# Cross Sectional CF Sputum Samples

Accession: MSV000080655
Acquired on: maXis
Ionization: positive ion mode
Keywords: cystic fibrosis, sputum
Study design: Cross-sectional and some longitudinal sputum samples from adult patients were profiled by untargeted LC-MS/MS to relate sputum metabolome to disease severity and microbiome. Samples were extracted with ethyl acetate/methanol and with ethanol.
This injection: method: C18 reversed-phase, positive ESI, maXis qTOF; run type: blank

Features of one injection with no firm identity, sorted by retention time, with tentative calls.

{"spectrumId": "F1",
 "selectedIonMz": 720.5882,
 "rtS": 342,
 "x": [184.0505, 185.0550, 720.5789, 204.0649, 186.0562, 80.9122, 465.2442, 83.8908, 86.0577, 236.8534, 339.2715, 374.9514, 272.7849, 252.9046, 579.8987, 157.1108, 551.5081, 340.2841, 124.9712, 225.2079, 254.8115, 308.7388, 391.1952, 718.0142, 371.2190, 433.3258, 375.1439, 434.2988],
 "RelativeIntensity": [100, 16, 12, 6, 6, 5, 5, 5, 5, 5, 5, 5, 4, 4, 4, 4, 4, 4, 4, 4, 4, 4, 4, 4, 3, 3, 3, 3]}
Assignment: Best ion formula, uncertain: C40H83NO7P+. Likely class: Glycerophospholipids.
Peak formulas, by exact mass: 340.2841 C20H38NO3+

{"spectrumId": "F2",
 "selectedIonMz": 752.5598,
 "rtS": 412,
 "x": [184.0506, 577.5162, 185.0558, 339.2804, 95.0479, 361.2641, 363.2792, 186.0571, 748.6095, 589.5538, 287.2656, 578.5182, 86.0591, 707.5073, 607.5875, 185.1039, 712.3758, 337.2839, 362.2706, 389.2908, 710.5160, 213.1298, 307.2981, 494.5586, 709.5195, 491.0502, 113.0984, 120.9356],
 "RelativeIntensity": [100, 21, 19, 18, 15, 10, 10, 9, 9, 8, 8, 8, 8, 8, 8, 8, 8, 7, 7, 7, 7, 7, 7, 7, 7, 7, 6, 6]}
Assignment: Best ion formula, uncertain: C43H79NO7P+.
Peak formulas, by exact mass: 86.0591 C4H8NO+; 307.2981 C21H39O+; 362.2706 C22H36NO3+; 577.5162 C37H69O4+; 589.5538 C39H73O3+; 709.5195 C41H74O7P+ (loss of C2H5N); 710.5160 C40H73NO7P+ (loss of C3H6)

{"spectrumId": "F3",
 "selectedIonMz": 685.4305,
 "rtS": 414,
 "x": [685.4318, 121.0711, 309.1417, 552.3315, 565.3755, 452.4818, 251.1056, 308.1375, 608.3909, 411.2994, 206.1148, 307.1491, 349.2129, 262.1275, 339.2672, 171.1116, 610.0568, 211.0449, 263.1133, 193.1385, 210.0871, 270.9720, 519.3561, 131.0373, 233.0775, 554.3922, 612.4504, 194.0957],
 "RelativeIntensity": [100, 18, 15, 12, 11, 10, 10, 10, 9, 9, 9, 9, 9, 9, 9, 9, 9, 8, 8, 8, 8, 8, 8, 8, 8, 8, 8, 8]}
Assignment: Best ion formula, uncertain: C42H63NaO4P+. This ion alone may not settle the call.

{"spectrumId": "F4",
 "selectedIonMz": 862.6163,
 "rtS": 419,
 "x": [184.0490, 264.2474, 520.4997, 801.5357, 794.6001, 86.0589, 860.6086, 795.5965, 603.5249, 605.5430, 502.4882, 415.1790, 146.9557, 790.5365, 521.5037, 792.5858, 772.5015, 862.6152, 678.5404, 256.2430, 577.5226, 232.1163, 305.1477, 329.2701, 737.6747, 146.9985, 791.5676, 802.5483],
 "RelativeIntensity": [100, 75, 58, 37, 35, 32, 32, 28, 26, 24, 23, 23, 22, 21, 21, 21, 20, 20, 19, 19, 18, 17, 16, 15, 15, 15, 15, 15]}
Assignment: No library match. No formula scored well.
